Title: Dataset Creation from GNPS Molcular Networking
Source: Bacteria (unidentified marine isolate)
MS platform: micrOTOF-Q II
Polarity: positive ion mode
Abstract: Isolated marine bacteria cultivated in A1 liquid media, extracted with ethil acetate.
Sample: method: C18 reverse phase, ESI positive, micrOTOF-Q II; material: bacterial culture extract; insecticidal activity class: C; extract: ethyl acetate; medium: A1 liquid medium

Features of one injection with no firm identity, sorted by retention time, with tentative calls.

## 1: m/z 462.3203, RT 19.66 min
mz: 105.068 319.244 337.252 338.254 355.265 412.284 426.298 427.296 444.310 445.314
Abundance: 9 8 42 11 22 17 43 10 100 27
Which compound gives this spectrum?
Ion C27H44NO5+, likely [M+H]+ of C27H43NO5; structure open. Class: Steroids and steroid derivatives. Confidence 0.87.
Peaks: 105.068 C8H9+ | 337.252 C24H33O+ | 355.265 C24H35O2+ | 412.284 C26H38NO3+ | 426.298 C27H40NO3+ | 444.310 C27H42NO4+
Possible structures for C27H43NO5 [M+H]+ (probability): COC(=O)CNC(=O)CCC(C)C1CCC2C3C(O)CC4CC(=O)CCC4(C)C3CCC12C 0.24 | COC(=O)CNC(=O)CCC(C)C1CCC2C3CCC4CC(=O)CCC4(C)C3CC(O)C12C (in silico) 0.03 | not listed 0.73

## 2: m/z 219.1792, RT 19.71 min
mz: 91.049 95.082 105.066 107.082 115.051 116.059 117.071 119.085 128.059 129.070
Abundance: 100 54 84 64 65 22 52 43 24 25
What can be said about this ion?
No formula scored well. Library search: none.

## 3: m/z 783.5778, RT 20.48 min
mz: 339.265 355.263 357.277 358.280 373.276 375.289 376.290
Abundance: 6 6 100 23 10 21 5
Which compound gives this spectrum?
[M+H]+ of C48H78O8; a weak lead is CC(CCC(=O)O)C1CCC2C3C(O)CC4CC(OC(=O)CCC(C)C5CCC6C7C(O)CC8CC(O)CCC8(C)C7CC(O)C56C)CCC4(C)C3CCC12C or something close to it. Confidence 0.51.
Peaks: 339.265 C24H35O+ | 355.263 C24H35O2+ | 357.277 C24H37O2+ | 373.276 C24H37O3+ | 375.289 C24H39O3+
Possible structures for C48H78O8 [M+H]+ (probability): CC(CCC(=O)O)C1CCC2C3C(O)CC4CC(OC(=O)CCC(C)C5CCC6C7C(O)CC8CC(O)CCC8(C)C7CC(O)C56C)CCC4(C)C3CCC12C 0.38 | CC(CCC(=O)OC1CCC2(C)C(C1)CC(O)C1C2CC(O)C2(C)C(C(C)CCC(=O)O)CCC12)C1CCC2C3CCC4CC(O)CCC4(C)C3CC(O)C12C 0.10 | CC(CCC(=O)OC1CCC2(C)C(C1)CC(O)C1C2CC(O)C2(C)C(C(C)CCC(=O)O)CCC12)C1CCC2C3C(O)CC4CC(O)CCC4(C)C3CCC12C 0.07 | not listed 0.45

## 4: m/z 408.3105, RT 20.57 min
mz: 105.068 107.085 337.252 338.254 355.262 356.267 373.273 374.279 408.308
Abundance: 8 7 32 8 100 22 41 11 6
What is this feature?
[M+NH4]+ of C24H38O4; best candidate, uncertain: 3a,7k-chenodeoxy-cholic-acid, CC(CCC(=O)O)C1CCC2C3C(=O)CC4CC(O)CCC4(C)C3CCC12C. Class: Steroids and steroid derivatives. Confidence 0.60.
Peaks: 105.068 C8H9+ | 107.085 C8H11+ | 337.252 C24H33O+ | 355.262 C24H35O2+ | 373.273 C24H37O3+ | 408.308 C24H42NO4+ (precursor)
Possible structures for C24H38O4 [M+NH4]+ (probability): 3a,7k-chenodeoxy-cholic-acid, CC(CCC(=O)O)C1CCC2C3C(=O)CC4CC(O)CCC4(C)C3CCC12C 0.60 | 12alpha-hydroxy-3-oxo-5beta-cholan-24-oate, CC(CCC(=O)O)C1CCC2C3CCC4CC(=O)CCC4(C)C3CC(O)C12C 0.17 | CC(CCC(=O)O)C1CCC2C3CC(=O)C4CC(O)CCC4(C)C3CCC12C 0.05 | not listed 0.18

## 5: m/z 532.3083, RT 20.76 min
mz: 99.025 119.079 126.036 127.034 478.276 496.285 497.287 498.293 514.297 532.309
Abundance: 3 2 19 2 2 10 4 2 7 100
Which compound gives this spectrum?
Losses from the precursor: H2O to 514.297, 2 H2O to 496.285, 3 H2O to 478.276. Fragments with one fitting formula: 119.079 C4H11N2O2+. No formula scored well. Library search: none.

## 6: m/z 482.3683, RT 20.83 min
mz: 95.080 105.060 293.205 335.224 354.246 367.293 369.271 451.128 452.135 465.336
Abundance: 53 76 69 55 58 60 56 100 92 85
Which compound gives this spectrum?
No formula scored well. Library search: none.

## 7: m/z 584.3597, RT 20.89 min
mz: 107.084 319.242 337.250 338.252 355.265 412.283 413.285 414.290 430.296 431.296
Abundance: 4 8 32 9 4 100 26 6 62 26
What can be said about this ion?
Ion formula probably C34H50NO7+. Confidence 0.52.
Peaks: 107.084 C8H11+ | 319.242 C24H31+ | 337.250 C24H33O+ | 355.265 C24H35O2+ | 412.283 C26H38NO3+ | 430.296 C26H40NO4+

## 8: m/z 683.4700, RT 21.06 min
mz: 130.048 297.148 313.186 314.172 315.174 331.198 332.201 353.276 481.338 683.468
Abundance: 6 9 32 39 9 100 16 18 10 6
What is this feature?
Tentative formulas, best first: C39H63N4O6+ 0.12; C40H63N2O7+ 0.10. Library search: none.

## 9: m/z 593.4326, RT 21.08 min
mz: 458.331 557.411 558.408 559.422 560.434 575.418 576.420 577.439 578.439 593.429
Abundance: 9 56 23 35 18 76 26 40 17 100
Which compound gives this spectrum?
Losses from the precursor: H2O to 575.418, 2 H2O to 557.411. No formula scored well. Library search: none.

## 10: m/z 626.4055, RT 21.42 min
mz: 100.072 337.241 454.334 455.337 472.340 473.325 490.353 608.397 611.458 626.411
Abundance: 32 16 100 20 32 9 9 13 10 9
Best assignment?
Losses from the precursor: H2O to 608.397. No formula scored well. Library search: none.

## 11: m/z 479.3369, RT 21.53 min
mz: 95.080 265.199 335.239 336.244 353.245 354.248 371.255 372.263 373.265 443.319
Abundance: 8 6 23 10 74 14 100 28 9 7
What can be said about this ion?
The ion is C28H47O6+. A better scan would help confirm this. Some main peaks are unassigned, so the spectrum may be mixed.

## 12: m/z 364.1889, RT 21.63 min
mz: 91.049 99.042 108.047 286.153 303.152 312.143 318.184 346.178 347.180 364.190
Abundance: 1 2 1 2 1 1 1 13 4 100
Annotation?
Losses from the precursor: H2O to 346.178, CH2O2 to 318.184. Tentative formulas, best first: C15H30N3O5S+ 0.15. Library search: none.

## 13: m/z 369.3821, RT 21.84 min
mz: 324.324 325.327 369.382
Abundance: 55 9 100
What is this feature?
Ion formula probably C23H49N2O+. A better scan would help confirm this. Confidence 0.82.
Peaks: 324.324 C21H42NO+ | 369.382 C23H49N2O+ (precursor)
Possible structures for C23H48N2O [M+H]+ (probability): Stearamidopropyl dimethylamine, CCCCCCCCCCCCCCCCCC(=O)NCCCN(C)C 0.35 | N-[3-(dimethylamino)propyl]-16-methylheptadecanamide, CC(C)CCCCCCCCCCCCCCC(=O)NCCCN(C)C 0.08 | N-[1-(dimethylamino)propan-2-yl]octadecanamide, CCCCCCCCCCCCCCCCCC(=O)NC(C)CN(C)C 0.03 | not listed 0.54

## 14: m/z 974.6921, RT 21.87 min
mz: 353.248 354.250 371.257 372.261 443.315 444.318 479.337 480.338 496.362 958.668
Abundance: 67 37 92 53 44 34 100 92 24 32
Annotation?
Ion C56H96NO12+, likely [2M+NH4]+ of C28H46O6; structure open. Class: Steroids and steroid derivatives. Another ion of the same compound would help confirm this. Confidence 0.90.
Peaks: 353.248 C24H33O2+ | 354.250 C16H36NO7+ | 371.257 C24H35O3+ | 443.315 C28H43O4+ | 479.337 C28H47O6+ | 496.362 C28H50NO6+

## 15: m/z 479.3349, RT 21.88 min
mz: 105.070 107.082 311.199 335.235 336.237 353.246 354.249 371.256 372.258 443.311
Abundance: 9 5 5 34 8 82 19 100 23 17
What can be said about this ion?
Ion C28H47O6+, likely [M+H]+ of C28H46O6; structure open. Some main peaks are unassigned, so the spectrum may be mixed.

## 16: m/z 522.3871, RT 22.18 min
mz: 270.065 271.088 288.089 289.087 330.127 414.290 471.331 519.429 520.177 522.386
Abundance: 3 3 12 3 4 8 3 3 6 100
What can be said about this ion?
No formula scored well. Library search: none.

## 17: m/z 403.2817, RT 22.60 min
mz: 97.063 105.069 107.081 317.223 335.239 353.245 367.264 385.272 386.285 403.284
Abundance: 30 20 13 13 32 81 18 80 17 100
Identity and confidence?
Losses from the precursor: H2O to 385.272. Tentative formulas, best first: C20H39N2O6+ 0.39. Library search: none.

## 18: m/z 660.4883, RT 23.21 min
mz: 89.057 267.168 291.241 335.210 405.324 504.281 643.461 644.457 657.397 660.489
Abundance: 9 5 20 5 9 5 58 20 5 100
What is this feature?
Ion formula probably C32H70NO12+. Class: Organooxygen compounds. A better scan would help confirm this. Confidence 0.78.
Peaks: 643.461 C32H67O12+ | 644.457 C31H66NO12+ | 660.489 C32H70NO12+ (precursor)

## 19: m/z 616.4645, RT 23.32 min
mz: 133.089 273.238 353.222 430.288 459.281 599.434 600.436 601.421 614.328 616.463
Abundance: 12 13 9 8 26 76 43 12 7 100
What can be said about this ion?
Ion C30H66NO11+, likely [M+NH4]+ of C30H62O11; structure open. Class: Organooxygen compounds. A better scan would help confirm this. Confidence 0.91.
Peaks: 459.281 C20H43O11+ | 599.434 C30H63O11+ | 616.463 C30H66NO11+ (precursor)
Possible structures for C30H62O11 [M+NH4]+ (probability): CCCCCCCCCCOCCOCCOCCOCCOCCOCCOCCOCCOCCOCCO 0.47 | not listed 0.53

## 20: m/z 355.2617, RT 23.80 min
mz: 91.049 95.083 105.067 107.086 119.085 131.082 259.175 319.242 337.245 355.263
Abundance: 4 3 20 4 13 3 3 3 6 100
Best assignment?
Losses from the precursor: 2 H2O to 319.242. Fragments with one fitting formula: 107.086 C8H11+. No formula scored well. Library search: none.

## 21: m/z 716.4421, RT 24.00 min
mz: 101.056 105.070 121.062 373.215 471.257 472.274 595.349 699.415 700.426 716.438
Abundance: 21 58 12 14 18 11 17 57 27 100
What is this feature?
Losses from the precursor: NH3 to 699.415. Tentative formulas, best first: C46H58N3O4+ 0.28; C39H62N3O9+ 0.13. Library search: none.

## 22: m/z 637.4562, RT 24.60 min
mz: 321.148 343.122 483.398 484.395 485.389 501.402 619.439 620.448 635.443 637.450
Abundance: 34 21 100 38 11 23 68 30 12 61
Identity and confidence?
Losses from the precursor: H2O to 619.439. No formula scored well. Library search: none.

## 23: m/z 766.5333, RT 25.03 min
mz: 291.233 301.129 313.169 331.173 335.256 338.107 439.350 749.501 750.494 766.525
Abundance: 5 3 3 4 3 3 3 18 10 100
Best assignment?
Ion formula probably C39H76NO13+. A better scan would help confirm this. Confidence 0.78.
Peaks: 291.233 C19H31O2+ | 301.129 C14H21O7+ | 331.173 C16H27O7+ | 335.256 C21H35O3+ | 338.107 C12H20NO10+ | 749.501 C39H73O13+ | 750.494 C38H72NO13+ | 766.525 C39H76NO13+ (precursor)

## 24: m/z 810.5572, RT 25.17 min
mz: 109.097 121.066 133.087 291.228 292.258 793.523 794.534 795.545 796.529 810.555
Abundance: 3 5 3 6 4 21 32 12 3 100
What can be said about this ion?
Ion C41H80NO14+, likely [M+NH4]+ of C41H76O14; structure open. Confidence 0.84.
Peaks: 121.066 C8H9O+ | 133.087 C6H13O3+ | 291.228 C19H31O2+ | 793.523 C41H77O14+ | 796.529 C40H78NO14+ | 810.555 C41H80NO14+ (precursor)
Possible structures for C41H76O14 [M+NH4]+ (probability): CCCCCCCCCc1ccc(OCCOCCOCCOCCOCCOCCOCCOCCOCCOCCOCCOCCOCCO)cc1 0.52 | CCC(C)CCC(CC)c1ccc(OCCOCCOCCOCCOCCOCCOCCOCCOCCOCCOCCOCCOCCO)cc1 0.04 | not listed 0.44

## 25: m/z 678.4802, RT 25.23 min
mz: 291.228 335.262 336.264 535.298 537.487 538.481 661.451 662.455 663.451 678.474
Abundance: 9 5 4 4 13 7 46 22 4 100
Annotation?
Ion C35H68NO11+, likely [M+NH4]+ of C35H64O11; structure open. A better scan would help confirm this. Confidence 0.86.
Peaks: 291.228 C19H31O2+ | 537.487 C34H65O4+ | 538.481 C33H64NO4+ | 661.451 C35H65O11+ | 678.474 C35H68NO11+ (precursor)
Possible structures for C35H64O11 [M+NH4]+ (probability): CCCCCCCCCc1ccc(OCCOCCOCCOCCOCCOCCOCCOCCOCCOCCO)cc1 0.40 | CC(C)CCCCCCc1ccc(OCCOCCOCCOCCOCCOCCOCCOCCOCCOCCO)cc1 0.04 | CCCCCCCCCc1ccccc1OCCOCCOCCOCCOCCOCCOCCOCCOCCOCCO 0.03 | CC(C)C(C)CC(C)(C)c1ccc(OCCOCCOCCOCCOCCOCCOCCOCCOCCOCCO)cc1 0.03 | CCCCCCC(C)(C)c1ccc(OCCOCCOCCOCCOCCOCCOCCOCCOCCOCCO)cc1 0.03 | not listed 0.47

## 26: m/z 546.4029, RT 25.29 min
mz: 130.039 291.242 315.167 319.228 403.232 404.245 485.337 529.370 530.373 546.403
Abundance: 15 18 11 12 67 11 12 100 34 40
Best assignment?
Ion C29H56NO8+, likely [M+NH4]+ of C29H52O8; structure open. A better scan would help confirm this. Confidence 0.81.
Peaks: 403.232 C20H35O8+ | 529.370 C29H53O8+ | 546.403 C29H56NO8+ (precursor)
Possible structures for C29H52O8 [M+NH4]+ (probability): CCCCCCC(C)(C)c1ccc(OCCOCCOCCOCCOCCOCCOCCO)cc1 0.06 | CCCCCCCCCc1ccc(OCCOCCOCCOCCOCCOCCOCCO)cc1 0.04 | not listed 0.90

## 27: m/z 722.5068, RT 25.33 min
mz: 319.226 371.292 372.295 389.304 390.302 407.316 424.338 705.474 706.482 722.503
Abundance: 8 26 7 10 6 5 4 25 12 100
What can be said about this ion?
Losses from the precursor: NH3 to 705.474. Tentative formulas, best first: C41H73NO7P+ 0.15. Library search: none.

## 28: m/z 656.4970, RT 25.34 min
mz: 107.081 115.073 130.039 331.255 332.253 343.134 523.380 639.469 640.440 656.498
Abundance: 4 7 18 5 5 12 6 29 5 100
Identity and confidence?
Losses from the precursor: NH3 to 639.469. Tentative formulas, best first: C39H66N3O5+ 0.31. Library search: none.

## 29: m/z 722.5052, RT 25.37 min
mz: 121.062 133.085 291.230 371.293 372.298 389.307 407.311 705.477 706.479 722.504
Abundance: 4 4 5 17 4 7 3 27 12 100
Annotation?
Ion formula probably C37H72NO12+. Confidence 0.80.
Peaks: 121.062 C8H9O+ | 133.085 C6H13O3+ | 291.230 C19H31O2+ | 371.293 C25H39O2+ | 705.477 C37H69O12+ | 722.504 C37H72NO12+ (precursor)

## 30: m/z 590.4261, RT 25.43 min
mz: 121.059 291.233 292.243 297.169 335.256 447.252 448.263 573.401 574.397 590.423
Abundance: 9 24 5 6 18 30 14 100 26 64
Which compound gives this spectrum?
Ion formula probably C31H60NO9+. Confidence 0.57.
Peaks: 291.233 C19H31O2+ | 297.169 C16H25O5+ | 447.252 C22H39O9+ | 573.401 C31H57O9+ | 574.397 C30H56NO9+ | 590.423 C31H60NO9+ (precursor)

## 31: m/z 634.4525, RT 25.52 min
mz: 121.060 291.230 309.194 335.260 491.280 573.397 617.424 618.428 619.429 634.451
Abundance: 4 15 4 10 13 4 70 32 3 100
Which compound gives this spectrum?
[M+NH4]+ of C33H60O10; best candidate, uncertain: Nonoxynol-9, CCCCCCCCCc1ccc(OCCOCCOCCOCCOCCOCCOCCOCCOCCO)cc1. Confidence 0.52.
Peaks: 291.230 C19H31O2+ | 491.280 C24H43O10+ | 573.397 C31H57O9+ | 617.424 C33H61O10+ | 634.451 C33H64NO10+ (precursor)
Possible structures for C33H60O10 [M+NH4]+ (probability): Nonoxynol-9, CCCCCCCCCc1ccc(OCCOCCOCCOCCOCCOCCOCCOCCOCCO)cc1 0.52 | CCC(C)CCC(CC)c1ccc(OCCOCCOCCOCCOCCOCCOCCOCCOCCO)cc1 0.08 | CCC(C)CC(C)(CC)c1ccc(OCCOCCOCCOCCOCCOCCOCCOCCOCCO)cc1 0.07 | CCCCCCC(C)(C)c1ccc(OCCOCCOCCOCCOCCOCCOCCOCCOCCO)cc1 0.03 | not listed 0.30

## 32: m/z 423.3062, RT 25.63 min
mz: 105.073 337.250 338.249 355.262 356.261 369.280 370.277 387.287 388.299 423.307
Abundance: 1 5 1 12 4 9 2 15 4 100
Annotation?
[M+H]+ of C25H42O5; a weak lead is COC(=O)CCC(C)C1CCC2C3C(O)C(O)C4CC(O)CCC4(C)C3CCC12C or something close to it. Class: Steroids and steroid derivatives. Confidence 0.57.
Peaks: 337.250 C24H33O+ | 355.262 C24H35O2+ | 369.280 C25H37O2+ | 387.287 C25H39O3+ | 423.307 C25H43O5+ (precursor)

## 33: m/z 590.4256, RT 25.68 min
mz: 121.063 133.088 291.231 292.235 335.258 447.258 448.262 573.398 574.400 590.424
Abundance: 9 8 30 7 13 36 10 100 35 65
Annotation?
Ion formula probably C31H60NO9+. Confidence 0.57.
Peaks: 121.063 C8H9O+ | 291.231 C19H31O2+ | 447.258 C22H39O9+ | 573.398 C31H57O9+ | 590.424 C31H60NO9+ (precursor)
Possible structures for C31H56O9 [M+NH4]+ (probability): CCCCCCCCCc1ccc(OCCOCCOCCOCCOCCOCCOCCOCCO)cc1 0.13 | CCCCCCC(C)(C)c1ccc(OCCOCCOCCOCCOCCOCCOCCOCCO)cc1 0.07 | not listed 0.80

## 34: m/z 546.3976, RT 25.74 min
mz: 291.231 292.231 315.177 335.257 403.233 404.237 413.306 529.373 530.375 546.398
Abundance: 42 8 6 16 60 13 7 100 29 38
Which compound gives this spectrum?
Ion C29H56NO8+, likely [M+NH4]+ of C29H52O8; structure open. Class: Benzene and substituted derivatives. Confidence 0.89.
Peaks: 291.231 C19H31O2+ | 315.177 C16H27O6+ | 403.233 C20H35O8+ | 413.306 C27H41O3+ | 529.373 C29H53O8+ | 546.398 C29H56NO8+ (precursor)
Possible structures for C29H52O8 [M+NH4]+ (probability): CCCCCCC(C)(C)c1ccc(OCCOCCOCCOCCOCCOCCOCCO)cc1 0.08 | CCCCCCCCCc1ccc(OCCOCCOCCOCCOCCOCCOCCO)cc1 0.05 | not listed 0.87
